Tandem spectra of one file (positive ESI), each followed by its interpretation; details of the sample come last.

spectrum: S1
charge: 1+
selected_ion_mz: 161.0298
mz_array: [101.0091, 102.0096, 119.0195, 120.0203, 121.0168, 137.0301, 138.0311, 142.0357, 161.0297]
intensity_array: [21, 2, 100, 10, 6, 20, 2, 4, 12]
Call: Reads as magnesium adduct ion (MgC4H9O5+). (p = 0.83). RT = 1.4 min

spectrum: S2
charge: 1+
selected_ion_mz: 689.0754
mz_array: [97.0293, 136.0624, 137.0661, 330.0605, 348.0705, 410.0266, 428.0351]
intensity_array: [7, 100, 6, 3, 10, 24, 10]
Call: Formula candidates: C20H27N4O19P2+, score 0.27. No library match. RT = 2.0 min

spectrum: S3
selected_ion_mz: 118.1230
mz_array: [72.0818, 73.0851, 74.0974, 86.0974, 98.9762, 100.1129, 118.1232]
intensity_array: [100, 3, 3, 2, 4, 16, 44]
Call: Precursor loses H2O to 100.1129, C2H6O to 72.0818. Peaks explained: 100.1129 C6H14N+, 72.0818 C4H10N+. Likely N,N-Diethylethanolamine, CCN(CC)CCO (C6H15NO, [M+H]+). Class: Organonitrogen compounds. (p = 0.78). RT = 1.6 min.
Ranked candidates for C6H15NO [M+H]+: N,N-Diethylethanolamine, CCN(CC)CCO, p=0.78 | something else, p=0.22

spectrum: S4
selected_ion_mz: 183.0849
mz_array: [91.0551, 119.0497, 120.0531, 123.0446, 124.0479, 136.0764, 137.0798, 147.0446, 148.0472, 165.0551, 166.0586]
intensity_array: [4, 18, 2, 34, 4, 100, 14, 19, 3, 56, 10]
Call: Likely Tyrosine, NC(Cc1ccc(O)cc1)C(=O)O (C9H11NO3, [M+H]+). Class: Carboxylic acids and derivatives. What was isolated is the M+1 isotope of that ion. (p = 0.86). RT = 2.0 min

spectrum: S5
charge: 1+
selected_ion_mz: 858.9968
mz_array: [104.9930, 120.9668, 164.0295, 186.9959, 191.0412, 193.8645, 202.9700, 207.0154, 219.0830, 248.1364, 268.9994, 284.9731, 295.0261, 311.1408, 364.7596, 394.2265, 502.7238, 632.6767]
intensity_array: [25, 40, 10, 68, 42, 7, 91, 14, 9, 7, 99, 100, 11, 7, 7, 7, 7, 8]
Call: Reads as salt cluster ion (C20H30O20Na10K+). (p = 0.86). RT = 1.3 min

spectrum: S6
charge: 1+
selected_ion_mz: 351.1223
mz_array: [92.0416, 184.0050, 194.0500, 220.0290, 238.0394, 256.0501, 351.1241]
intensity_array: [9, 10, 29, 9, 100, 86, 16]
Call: Formula candidates: C13H23N2O7S+, score 0.30. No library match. RT = 1.9 min

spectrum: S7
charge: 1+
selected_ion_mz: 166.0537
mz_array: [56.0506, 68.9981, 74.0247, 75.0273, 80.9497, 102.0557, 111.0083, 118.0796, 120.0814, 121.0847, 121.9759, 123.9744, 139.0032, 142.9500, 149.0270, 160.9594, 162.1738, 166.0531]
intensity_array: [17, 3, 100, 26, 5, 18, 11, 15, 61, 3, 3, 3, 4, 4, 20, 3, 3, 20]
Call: Precursor loses NH3 to 149.0270. Fragment formulas: 149.0270 C5H9O3S+, 102.0557 C4H8NO2+, 74.0247 C2H4NO2+, 56.0506 C3H6N+. Likely Methionine sulfoxide, C[S+]([O-])CCC(N)C(=O)O (C5H11NO3S, [M+H]+). Class: Carboxylic acids and derivatives. (p = 0.84). RT = 1.8 min.
Ranked candidates for C5H11NO3S [M+H]+: Methionine sulfoxide, C[S+]([O-])CCC(N)C(=O)O, p=0.84 | something else, p=0.16

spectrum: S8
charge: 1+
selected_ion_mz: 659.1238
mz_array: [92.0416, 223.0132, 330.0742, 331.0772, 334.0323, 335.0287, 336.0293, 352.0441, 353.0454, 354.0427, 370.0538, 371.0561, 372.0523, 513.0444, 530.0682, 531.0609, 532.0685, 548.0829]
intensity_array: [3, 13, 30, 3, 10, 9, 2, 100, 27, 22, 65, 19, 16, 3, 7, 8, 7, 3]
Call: Formula candidates: C30H27O17+, score 0.55. Top candidate: [M+H]+ of C30H26O17. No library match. RT = 1.4 min

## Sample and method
Species: Homo sapiens
Mass spectrometer: Q Exactive
This injection: material: cultured cells
Project: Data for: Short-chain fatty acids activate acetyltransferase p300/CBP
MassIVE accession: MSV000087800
